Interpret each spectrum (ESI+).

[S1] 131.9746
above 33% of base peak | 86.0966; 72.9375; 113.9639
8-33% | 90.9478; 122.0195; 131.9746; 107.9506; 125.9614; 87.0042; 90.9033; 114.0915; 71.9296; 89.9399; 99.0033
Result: Reads as iron adduct ion (FeC2H6NO2+). Elutes at 27 s.

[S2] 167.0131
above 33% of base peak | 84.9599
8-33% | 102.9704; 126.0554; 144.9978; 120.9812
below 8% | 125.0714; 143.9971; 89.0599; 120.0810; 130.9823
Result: Reads as calcium adduct ion (CaC5H7N2O2+). Elutes at 24 s.

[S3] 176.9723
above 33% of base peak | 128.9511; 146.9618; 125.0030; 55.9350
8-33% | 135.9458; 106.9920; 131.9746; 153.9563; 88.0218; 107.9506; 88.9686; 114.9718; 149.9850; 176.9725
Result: Likely inorganic or metal-containing ion. Elutes at 32 s.

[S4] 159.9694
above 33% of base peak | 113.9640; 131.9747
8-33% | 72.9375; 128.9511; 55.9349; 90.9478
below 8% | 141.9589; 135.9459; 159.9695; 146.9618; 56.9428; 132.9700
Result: Likely inorganic or metal-containing ion. Elutes at 55 s.

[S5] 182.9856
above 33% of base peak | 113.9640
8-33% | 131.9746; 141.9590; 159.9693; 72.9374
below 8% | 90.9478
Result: Likely inorganic or metal-containing ion. Elutes at 30 s.

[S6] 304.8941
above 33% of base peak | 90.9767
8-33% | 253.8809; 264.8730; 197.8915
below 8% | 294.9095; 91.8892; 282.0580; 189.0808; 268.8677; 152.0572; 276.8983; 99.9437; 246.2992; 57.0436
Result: Likely inorganic or metal-containing ion. Elutes at 20 s.

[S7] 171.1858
above 33% of base peak | 100.1122 [C6H14N+ (loss of C4H9N)]; 148.9773; 130.9668
8-33% | 142.1469; 149.9407; 171.1857 [C10H23N2+ precursor]; 107.9506; 125.9611; 72.0811 [C4H10N+ (loss of C6H13N)]; 72.0447; 89.9399; 89.0710; 131.9301; 149.9615
Result: Ion C10H23N2+, likely [M+H]+ of C10H22N2; structure open. Elutes at 47 s.

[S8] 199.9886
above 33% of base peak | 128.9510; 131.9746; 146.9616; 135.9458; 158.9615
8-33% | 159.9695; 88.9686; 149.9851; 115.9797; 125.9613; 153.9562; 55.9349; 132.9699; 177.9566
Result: Likely inorganic or metal-containing ion. Elutes at 45 s.

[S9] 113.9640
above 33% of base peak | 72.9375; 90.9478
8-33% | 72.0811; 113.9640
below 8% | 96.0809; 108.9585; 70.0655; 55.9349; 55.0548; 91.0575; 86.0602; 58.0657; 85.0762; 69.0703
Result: Reads as iron adduct ion (FeC2H4NO+). A better scan would help confirm this. Elutes at 36 s.

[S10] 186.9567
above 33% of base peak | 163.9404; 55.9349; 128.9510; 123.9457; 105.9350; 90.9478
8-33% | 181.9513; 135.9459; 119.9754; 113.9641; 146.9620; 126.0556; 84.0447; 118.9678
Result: Likely inorganic or metal-containing ion. Elutes at 50 s.

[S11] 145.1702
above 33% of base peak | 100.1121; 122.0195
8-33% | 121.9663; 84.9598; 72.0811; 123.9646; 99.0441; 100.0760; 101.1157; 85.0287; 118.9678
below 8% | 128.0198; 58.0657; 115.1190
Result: Ion C8H21N2+, likely [M+H]+ of C8H20N2; structure open. Elutes at 45 s.

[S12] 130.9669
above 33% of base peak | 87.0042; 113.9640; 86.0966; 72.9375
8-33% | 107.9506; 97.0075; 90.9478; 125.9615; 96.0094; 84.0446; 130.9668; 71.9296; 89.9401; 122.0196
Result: Reads as iron adduct ion (FeC2H5NO2+). Elutes at 38 s.

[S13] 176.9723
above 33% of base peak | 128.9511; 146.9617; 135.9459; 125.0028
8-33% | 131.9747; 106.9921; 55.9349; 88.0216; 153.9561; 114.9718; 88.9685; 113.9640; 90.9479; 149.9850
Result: Likely inorganic or metal-containing ion. Elutes at 53 s.

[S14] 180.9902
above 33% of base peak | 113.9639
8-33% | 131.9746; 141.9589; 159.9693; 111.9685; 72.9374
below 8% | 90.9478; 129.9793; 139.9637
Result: Likely inorganic or metal-containing ion. Elutes at 51 s.

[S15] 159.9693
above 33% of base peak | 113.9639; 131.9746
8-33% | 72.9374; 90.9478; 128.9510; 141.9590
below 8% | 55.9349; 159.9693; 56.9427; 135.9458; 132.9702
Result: Likely inorganic or metal-containing ion. Elutes at 25 s.

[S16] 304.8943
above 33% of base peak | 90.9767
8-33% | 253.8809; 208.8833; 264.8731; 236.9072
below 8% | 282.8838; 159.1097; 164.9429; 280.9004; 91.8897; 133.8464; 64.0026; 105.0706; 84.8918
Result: Likely inorganic or metal-containing ion. Elutes at 42 s.

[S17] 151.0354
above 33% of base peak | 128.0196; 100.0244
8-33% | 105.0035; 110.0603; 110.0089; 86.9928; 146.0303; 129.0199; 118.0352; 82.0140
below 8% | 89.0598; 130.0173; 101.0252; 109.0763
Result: Reads as magnesium adduct ion (MgC5H7N2O2+). Elutes at 46 s.

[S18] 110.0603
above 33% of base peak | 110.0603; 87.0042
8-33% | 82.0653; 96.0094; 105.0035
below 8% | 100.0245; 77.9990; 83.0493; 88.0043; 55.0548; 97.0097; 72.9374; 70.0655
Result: Tentative composition C6H8NO+. A better scan would help confirm this. Some main peaks are unassigned, so the spectrum may be mixed. Elutes at 39 s.

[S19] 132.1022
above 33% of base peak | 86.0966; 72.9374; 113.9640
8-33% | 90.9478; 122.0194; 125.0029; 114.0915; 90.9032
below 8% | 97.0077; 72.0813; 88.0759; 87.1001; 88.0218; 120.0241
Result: Ion C6H14NO2+, likely [M+H]+ of C6H13NO2; structure open. Some main peaks are unassigned, so the spectrum may be mixed. Elutes at 21 s.

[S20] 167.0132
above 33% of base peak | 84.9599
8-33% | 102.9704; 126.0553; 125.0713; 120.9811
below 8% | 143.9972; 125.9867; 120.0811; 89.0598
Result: Reads as calcium adduct ion (CaC5H7N2O2+). Elutes at 54 s.

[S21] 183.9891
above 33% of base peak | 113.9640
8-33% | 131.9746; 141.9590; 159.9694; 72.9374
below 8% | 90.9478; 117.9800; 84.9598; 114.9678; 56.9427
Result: Likely inorganic or metal-containing ion. Elutes at 51 s.

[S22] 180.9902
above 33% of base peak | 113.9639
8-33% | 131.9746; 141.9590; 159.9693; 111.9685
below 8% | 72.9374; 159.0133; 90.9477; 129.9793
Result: Likely inorganic or metal-containing ion. Elutes at 20 s.

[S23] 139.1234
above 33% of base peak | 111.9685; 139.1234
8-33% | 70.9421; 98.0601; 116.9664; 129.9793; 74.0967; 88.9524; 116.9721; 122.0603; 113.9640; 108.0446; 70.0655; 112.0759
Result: Tentative composition C8H15N2+. The call may need more than this one scan. Some main peaks are unassigned, so the spectrum may be mixed. Elutes at 41 s.

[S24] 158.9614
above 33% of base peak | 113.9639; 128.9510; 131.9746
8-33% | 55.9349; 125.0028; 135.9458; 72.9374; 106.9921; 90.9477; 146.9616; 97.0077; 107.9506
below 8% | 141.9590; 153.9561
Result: Likely inorganic or metal-containing ion. Elutes at 44 s.

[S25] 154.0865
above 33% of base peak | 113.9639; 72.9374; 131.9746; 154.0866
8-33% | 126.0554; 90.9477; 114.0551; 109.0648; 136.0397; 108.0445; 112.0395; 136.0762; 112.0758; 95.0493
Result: Tentative composition C8H12NO2+. A better scan would help confirm this. Elutes at 18 s.

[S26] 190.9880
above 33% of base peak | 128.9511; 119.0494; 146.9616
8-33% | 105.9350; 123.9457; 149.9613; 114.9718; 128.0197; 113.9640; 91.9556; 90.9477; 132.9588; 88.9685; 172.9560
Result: Likely inorganic or metal-containing ion. Elutes at 19 s.

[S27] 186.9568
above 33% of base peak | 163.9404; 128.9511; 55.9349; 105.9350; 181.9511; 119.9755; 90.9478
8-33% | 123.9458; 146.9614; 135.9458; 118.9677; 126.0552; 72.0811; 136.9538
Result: Likely inorganic or metal-containing ion. Elutes at 26 s.

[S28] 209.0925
above 33% of base peak | 120.0447 [C7H6NO+ (loss of C3H7NO2)]
8-33% | 87.0442 [C4H7O2+]; 80.9481; 121.0479; 151.0392 [C8H7O3+ (loss of C2H6N2)]
below 8% | 192.1023; 203.9392; 149.0600 [C9H9O2+ (loss of CH4N2O)]; 175.0966; 165.0913; 89.0598; 151.0753; 113.0600; 181.1910
Result: Tentative composition C10H13N2O3+. Elutes at 29 s.
Ranked candidates for C10H12N2O3 [M+H]+: 4-Aminobenzoyl-(beta)-alanine, Nc1ccc(C(=O)NCCC(=O)O)cc1 0.08; 2-[(4-aminobenzoyl)amino]propanoic acid, CC(NC(=O)c1ccc(N)cc1)C(=O)O 0.04; not listed 0.88

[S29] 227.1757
above 33% of base peak | 100.1123 [C6H14N+]; 90.9768; 227.1755 [C12H23N2O2+ precursor]; 209.1651 [C12H21N2O+ (loss of H2O)]
8-33% | 163.9401; 80.9481; 101.1156; 83.0858 [C6H11+]
below 8% | 209.1557; 183.1017; 181.9510; 128.9510; 109.0651 [C7H9O+]; 208.9442
Result: Tentative composition C12H23N2O2+. Elutes at 38 s.
Ranked candidates for C12H22N2O2 [M+H]+: 1,8-diazacyclotetradecane-2,7-dione, O=C1CCCCC(=O)NCCCCCCN1 0.24; not listed 0.76

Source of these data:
Mass spectrometer: Q Exactive
Run type: blank
Dataset: IBD Stool Samples Metabolomics
